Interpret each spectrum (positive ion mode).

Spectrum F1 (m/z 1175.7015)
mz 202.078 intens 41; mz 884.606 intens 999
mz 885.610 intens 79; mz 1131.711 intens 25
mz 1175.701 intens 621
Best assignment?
Tentatively CCCCCCCCCCC=CC(O)C(COC1OC(CO)C(OC2OC(CO)C(O)C(OC3(C(=O)O)CC(O)C(NC(C)=O)C(C(O)C(O)CO)O3)C2O)C(O)C1O)NC(=O)CCCCCCCCCCCCCCCCCC or a related isomer (C57H104N2O21, [M+Na]+). Class: Sphingolipids. Confidence 0.52. RT = 358 s Collision energy 23.
Chance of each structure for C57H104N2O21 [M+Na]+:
  GM3 d18:1/16:0, CCCCCCCCCCCCCC=CC(O)C(COC1OC(CO)C(OC2OC(CO)C(O)C(OC3(C(=O)O)CC(O)C(NC(C)=O)C(C(O)C(O)CO)O3)C2O)C(O)C1O)NC(=O)CCCCCCCCCCCCCCC: 0.30
  CCCCCCCCCCCC=CC(O)C(COC1OC(CO)C(OC2OC(CO)C(O)C(OC3(C(=O)O)CC(O)C(NC(C)=O)C(C(O)C(O)CO)O3)C2O)C(O)C1O)NC(=O)CCCCCCCCCCCCCCCCC: 0.06
  GM3 d20:1/14:0, CCCCCCCCCCCCCCCC=CC(O)C(COC1OC(CO)C(OC2OC(CO)C(O)C(OC3(C(=O)O)CC(O)C(NC(C)=O)C(C(O)C(O)CO)O3)C2O)C(O)C1O)NC(=O)CCCCCCCCCCCCC: 0.06
  CCCCCCCCCCC=CC(O)C(COC1OC(CO)C(OC2OC(CO)C(O)C(OC3(C(=O)O)CC(O)C(NC(C)=O)C(C(O)C(O)CO)O3)C2O)C(O)C1O)NC(=O)CCCCCCCCCCCCCCCCCC: 0.04
  CCCCCCCCCCCCC=CC(O)C(COC1OC(CO)C(OC2OC(CO)C(O)C(OC3(C(=O)O)CC(O)C(NC(C)=O)C(C(O)C(O)CO)O3)C2O)C(O)C1O)NC(=O)CCCCCCCCCCCCCCCC: 0.03
  other: 0.51
Fragment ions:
  884.606 C46H87NNaO13+
  1175.701 C57H104N2NaO21+ precursor

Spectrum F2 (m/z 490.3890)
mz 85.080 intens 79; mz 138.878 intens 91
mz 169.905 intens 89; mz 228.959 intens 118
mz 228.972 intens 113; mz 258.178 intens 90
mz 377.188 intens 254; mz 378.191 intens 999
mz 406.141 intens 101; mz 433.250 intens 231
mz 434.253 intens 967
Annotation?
Ion formula probably C30H52NO4+. A better scan would help confirm this. Some main peaks are unassigned, so the spectrum may be mixed. The spectrum may be mixed. RT = 359 s Collision energy 23.

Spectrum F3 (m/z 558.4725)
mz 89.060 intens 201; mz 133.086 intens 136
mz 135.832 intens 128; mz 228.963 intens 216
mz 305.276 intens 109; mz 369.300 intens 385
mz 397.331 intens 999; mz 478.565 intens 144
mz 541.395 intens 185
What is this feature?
Ion formula probably C32H64NO6+. RT = 360 s Collision energy 23.
Fragment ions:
  369.300 C22H41O4+
  397.331 C24H45O4+

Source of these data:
Species: Homo sapiens
Acquired on: Thermo Orbitrap Exploris 240
Study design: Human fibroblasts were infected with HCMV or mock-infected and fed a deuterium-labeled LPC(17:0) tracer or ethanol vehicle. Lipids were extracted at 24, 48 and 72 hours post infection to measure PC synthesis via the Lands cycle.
Material: cultured fibroblast cells
Strain: HFF-hTERT fibroblasts
Treatment: mock infection
Time: 72 hours post infection
Data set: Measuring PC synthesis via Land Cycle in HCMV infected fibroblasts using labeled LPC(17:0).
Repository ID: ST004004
